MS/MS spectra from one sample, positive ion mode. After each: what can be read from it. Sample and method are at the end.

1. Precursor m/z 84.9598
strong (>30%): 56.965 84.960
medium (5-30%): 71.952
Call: Reads as inorganic or metal-containing ion. A better scan would help confirm this. Confidence 0.78. Eluted at 645 s. CE 30.

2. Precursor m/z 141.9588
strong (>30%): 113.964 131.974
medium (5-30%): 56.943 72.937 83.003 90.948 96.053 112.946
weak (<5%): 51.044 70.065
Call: Reads as inorganic or metal-containing ion. Confidence 0.80. Eluted at 643 s. CE 30.

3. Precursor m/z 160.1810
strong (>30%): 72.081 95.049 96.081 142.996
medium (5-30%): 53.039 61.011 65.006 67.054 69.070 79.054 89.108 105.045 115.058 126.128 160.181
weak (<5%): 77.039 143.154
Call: The ion is C8H22N3+. The spectrum may be mixed. Eluted at 645 s. CE 30.

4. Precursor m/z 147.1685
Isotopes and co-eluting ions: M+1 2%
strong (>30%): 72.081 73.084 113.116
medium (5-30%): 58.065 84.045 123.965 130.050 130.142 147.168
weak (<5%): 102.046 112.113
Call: The ion is C7H20N3+. What was isolated is the M+1 isotope of that ion. Eluted at 646 s. CE 30.

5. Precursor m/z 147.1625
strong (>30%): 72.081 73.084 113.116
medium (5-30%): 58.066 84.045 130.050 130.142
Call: Low-mass fragments fit 72.081 C4H10N+. The spectrum may be mixed. Eluted at 645 s. CE 30.

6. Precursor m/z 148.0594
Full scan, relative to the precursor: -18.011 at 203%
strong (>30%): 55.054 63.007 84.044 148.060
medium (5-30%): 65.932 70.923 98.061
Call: Neutral losses: CH2O2 + H2O to 84.044. Low-mass fragments fit 84.044 C4H6NO+. Commonly read as 84.044 (glutamate or glutamine fragment), though other structures fit. Eluted at 644 s. CE 30.

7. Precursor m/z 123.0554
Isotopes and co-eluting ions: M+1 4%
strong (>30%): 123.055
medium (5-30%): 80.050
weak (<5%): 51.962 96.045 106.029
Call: [M+H]+ of C6H6N2O, probably Nicotinamide, NC(=O)c1cccnc1. Confidence 0.75. Eluted at 646 s. CE 30.
Annotated peaks: m/z 123.055 precursor | m/z 106.029 C6H4NO+ (loss of NH3) | m/z 96.045 C5H6NO+ (loss of HCN) | m/z 80.050 C5H6N+ (loss of HNCO)
Possible structures for C6H6N2O [M+H]+ (probability): Nicotinamide, NC(=O)c1cccnc1 (0.75) | none of these (0.25)

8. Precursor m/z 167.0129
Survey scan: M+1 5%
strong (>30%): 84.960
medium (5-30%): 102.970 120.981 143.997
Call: Reads as inorganic or metal-containing ion. Confidence 0.80. Eluted at 644 s. CE 30.

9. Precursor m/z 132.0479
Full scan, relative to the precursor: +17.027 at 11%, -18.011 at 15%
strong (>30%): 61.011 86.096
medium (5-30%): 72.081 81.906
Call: The ion is C5H10NOS+. Confidence 1.00. Eluted at 644 s. CE 30.
Annotated peaks: m/z 72.081 C4H10N+ (loss of COS) | m/z 61.011 C2H5S+ (loss of C3H5NO)
Possible structures (probability): Methionine, CSCCC(N)C(=O)O as [M+H-H2O]+ (0.30) | N-(2-sulfanylethyl)prop-2-enamide, C=CC(=O)NCCS as [M+H]+ (0.04) | none of these (0.66)

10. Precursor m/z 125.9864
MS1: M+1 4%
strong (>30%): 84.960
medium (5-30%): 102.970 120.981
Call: Probably not a sample metabolite as such: calcium adduct ion, CaC3H4NO2+. Confidence 0.65. Eluted at 647 s. CE 30.

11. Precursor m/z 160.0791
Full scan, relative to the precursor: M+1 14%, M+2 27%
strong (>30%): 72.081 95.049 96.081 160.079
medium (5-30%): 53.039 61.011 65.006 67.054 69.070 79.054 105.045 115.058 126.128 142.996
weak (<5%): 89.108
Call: [M+H]+ of C7H13NOS, probably 6-methylsulfinylhexanenitrile, C[S+]([O-])CCCCCC#N. Confidence 0.72. Eluted at 646 s. CE 30.
Annotated peaks: m/z 160.079 precursor | m/z 115.058 C6H11S+ (loss of CH3NO) | m/z 96.081 C6H10N+ (loss of CH4OS) | m/z 95.049 C6H7O+ (loss of CH7NS) | m/z 79.054 C6H7+ (loss of CH7NOS) | m/z 72.081 C4H10N+ (loss of C3H4OS) | m/z 69.070 C5H9+ (loss of C2H5NOS) | m/z 67.054 C5H7+ (loss of C2H7NOS) | m/z 65.006 CH5OS+ (loss of C6H9N) | m/z 61.011 C2H5S+ (loss of C5H9NO) | m/z 53.039 C4H5+ (loss of C3H9NOS)
Possible structures for C7H13NOS [M+H]+ (probability): 6-methylsulfinylhexanenitrile, C[S+]([O-])CCCCCC#N (0.72) | none of these (0.28)

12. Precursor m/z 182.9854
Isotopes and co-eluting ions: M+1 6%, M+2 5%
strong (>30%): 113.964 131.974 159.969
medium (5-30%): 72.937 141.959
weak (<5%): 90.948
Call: Reads as inorganic or metal-containing ion. Confidence 0.80. Eluted at 646 s. CE 30.

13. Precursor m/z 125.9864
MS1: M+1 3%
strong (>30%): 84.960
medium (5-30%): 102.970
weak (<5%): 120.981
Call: Probably not a sample metabolite as such: calcium adduct ion, CaC3H4NO2+. Confidence 0.65. Eluted at 644 s. CE 30.

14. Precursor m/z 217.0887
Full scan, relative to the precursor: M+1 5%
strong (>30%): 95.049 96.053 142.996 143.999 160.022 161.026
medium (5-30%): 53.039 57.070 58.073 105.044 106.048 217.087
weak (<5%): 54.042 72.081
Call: Probably not a sample metabolite as such: magnesium adduct ion, MgC4H16N3O4Na+. Confidence 0.55. Eluted at 645 s. CE 30.

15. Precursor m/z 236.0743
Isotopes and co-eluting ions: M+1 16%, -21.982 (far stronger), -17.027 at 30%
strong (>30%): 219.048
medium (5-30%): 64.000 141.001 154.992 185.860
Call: Best ion formula, uncertain: C12H14NO2S+. Confidence 0.73. Eluted at 644 s. CE 30.
Annotated peaks: m/z 219.048 C12H11O2S+ (loss of NH3) | m/z 141.001 C6H5O2S+ (loss of C6H9N)

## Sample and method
Organism: Arabidopsis thaliana
Instrument: Thermo Q Exactive HF hybrid Orbitrap
Method: HILIC amide, positive mode
Material: plant tissue
Project: Arabidopsis Nit1 knockout metabolomics
